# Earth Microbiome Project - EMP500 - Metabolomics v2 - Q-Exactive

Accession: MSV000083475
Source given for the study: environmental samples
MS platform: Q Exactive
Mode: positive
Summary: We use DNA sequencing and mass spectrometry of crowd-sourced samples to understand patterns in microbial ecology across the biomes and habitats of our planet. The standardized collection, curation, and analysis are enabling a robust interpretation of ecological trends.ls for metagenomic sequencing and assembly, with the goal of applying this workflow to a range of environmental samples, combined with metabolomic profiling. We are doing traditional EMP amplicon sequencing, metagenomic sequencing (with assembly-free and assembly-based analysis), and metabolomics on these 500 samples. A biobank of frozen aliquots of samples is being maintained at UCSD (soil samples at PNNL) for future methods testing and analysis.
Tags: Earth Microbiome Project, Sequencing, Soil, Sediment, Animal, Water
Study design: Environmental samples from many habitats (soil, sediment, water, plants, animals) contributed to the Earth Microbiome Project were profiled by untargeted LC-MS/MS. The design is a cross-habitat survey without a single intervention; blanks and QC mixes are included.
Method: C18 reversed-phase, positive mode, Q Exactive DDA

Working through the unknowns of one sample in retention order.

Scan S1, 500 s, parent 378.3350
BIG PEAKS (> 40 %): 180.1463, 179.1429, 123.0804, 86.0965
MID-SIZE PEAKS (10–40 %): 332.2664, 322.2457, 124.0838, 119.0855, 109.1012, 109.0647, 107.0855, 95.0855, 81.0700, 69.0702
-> Small ions: 123.0804 C8H11O+, 119.0855 C9H11+, 109.1012 C8H13+, 109.0647 C7H9O+, 107.0855 C8H11+, 95.0855 C7H11+, 86.0965 C5H12N+, 81.0700 C6H9+, 69.0702 C5H9+. Commonly read as 86.0965 (leucine or isoleucine immonium), though other structures fit.

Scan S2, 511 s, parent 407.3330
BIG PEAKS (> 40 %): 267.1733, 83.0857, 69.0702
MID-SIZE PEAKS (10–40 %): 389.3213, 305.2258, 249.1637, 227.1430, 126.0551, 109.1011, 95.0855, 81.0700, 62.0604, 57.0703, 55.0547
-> Mass differences fit H2O to 389.3213. Small ions: 126.0551 C6H8NO2+, 109.1011 C8H13+, 95.0855 C7H11+, 83.0857 C6H11+, 81.0700 C6H9+, 69.0702 C5H9+, 62.0604 C2H8NO+, 57.0703 C4H9+, 55.0547 C4H7+.

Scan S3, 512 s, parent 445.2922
BIG PEAKS (> 40 %): 177.0909 [C11H13O2+]
MID-SIZE PEAKS (10–40 %): 403.3559, 360.2262 [C20H33NaO4+•], 165.0543 [C9H9O3+], 149.0958 [C10H13O+], 147.0417 [C7H8NaO2+], 139.0754 [C8H11O2+], 83.0856 [C6H11+], 71.0858 [C5H11+], 69.0702 [C5H9+], 57.0704 [C4H9+]
SMALL PEAKS (≤ 10 %): 179.0708 [C10H11O3+], 95.0855 [C7H11+], 81.0699 [C6H9+]
-> Ion formula probably C25H42NaO5+. This ion alone may not settle the call. Confidence 0.53.

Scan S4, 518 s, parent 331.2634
BIG PEAKS (> 40 %): 331.2628 [C22H35O2+ precursor]
MID-SIZE PEAKS (10–40 %): 285.2209 [C20H29O+ (C2H6O lost)], 175.1479 [C13H19+], 161.1323 [C12H17+], 147.1167 [C11H15+], 135.1167 [C10H15+], 133.1011 [C10H13+], 121.1011 [C9H13+], 119.0854 [C9H11+], 109.1011 [C8H13+], 95.0855 [C7H11+], 93.0698 [C7H9+], 81.0700 [C6H9+], 67.0545 [C5H7+]
-> A weak lead: FA 22:4;O, C22H36O3, [M+H-H2O]+. Confidence 0.80.

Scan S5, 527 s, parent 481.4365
BIG PEAKS (> 40 %): 336.2893 [C21H38NO2+], 168.1382 [C10H18NO+], 146.1539 [C8H20NO+], 114.1278 [C7H16N+]
MID-SIZE PEAKS (10–40 %): 481.4360 [C29H57N2O3+ precursor], 449.4120, 294.2794 [C19H36NO+], 217.1912 [C11H25N2O2+], 185.1645 [C10H21N2O+], 156.1383 [C9H18NO+], 97.1012 [C7H13+], 84.0444 [C4H6NO+], 72.0447 [C3H6NO+], 55.0547 [C4H7+]
-> Ion formula probably C29H57N2O3+. This ion alone may not settle the call. Confidence 0.78.

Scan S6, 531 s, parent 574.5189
BIG PEAKS (> 40 %): 290.2475 [C19H32NO+], 181.1586 [C12H21O+], 94.0651 [C6H8N+], 93.0699 [C7H9+], 82.0653 [C5H8N+]
MID-SIZE PEAKS (10–40 %): 556.5078 [C37H66NO2+ (H2O lost)], 308.2580 [C19H34NO2+], 284.2948 [C18H38NO+], 278.2471 [C18H32NO+], 97.1012 [C7H13+], 91.0542 [C7H7+], 83.0856 [C6H11+], 69.0702 [C5H9+], 60.0448 [C2H6NO+]
-> Tentatively CCCCCCCCCCCCCCCCCC(=O)NC(CO)(CO)CCc1ccc(CCCCCCCC)cc1 or a related isomer (C37H67NO3, [M+H]+). Confidence 0.67.
Structure candidates for C37H67NO3 [M+H]+, most likely first: 67% CCCCCCCCCCCCCCCCCC(=O)NC(CO)(CO)CCc1ccc(CCCCCCCC)cc1; 33% not listed

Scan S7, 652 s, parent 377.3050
BIG PEAKS (> 40 %): 377.3052 [C24H41O3+ precursor], 179.1430 [C12H19O+]
MID-SIZE PEAKS (10–40 %): 331.2623 [C22H35O2+ (C2H6O lost)], 123.0803 [C8H11O+]
SMALL PEAKS (≤ 10 %): 321.2438, 193.1585 [C13H21O+], 149.1317 [C11H17+], 109.1012 [C8H13+], 109.0648 [C7H9O+], 107.0855 [C8H11+], 95.0855 [C7H11+], 81.0700 [C6H9+], 71.0859 [C5H11+], 69.0702 [C5H9+]
-> Likely formula C24H40O3 ([M+H]+, ion C24H41O3+). Class: Fatty Acyls. Confidence 0.85.
Structure candidates for C24H40O3 [M+H]+, most likely first: 16% CCCCCc1oc(C=CCCCCCCCCC(=O)OCC)c(C)c1C (in silico); 84% not listed

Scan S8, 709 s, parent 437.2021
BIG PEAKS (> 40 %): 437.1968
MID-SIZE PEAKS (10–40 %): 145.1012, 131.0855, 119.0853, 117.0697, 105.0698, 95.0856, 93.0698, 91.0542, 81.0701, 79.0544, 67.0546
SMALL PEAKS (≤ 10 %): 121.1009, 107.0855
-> Formula candidates: C19H33O11+ 0.87. The first would be C19H32O11 as [M+H]+. Assuming C19H33O11+: main product ions: 145.1012 C11H13+, 131.0855 C10H11+, 121.1009 C9H13+, 119.0853 C9H11+, 117.0697 C9H9+, 107.0855 C8H11+, 105.0698 C8H9+, 95.0856 C7H11+, 93.0698 C7H9+, 91.0542 C7H7+, 81.0701 C6H9+, 79.0544 C6H7+, 67.0546 C5H7+.
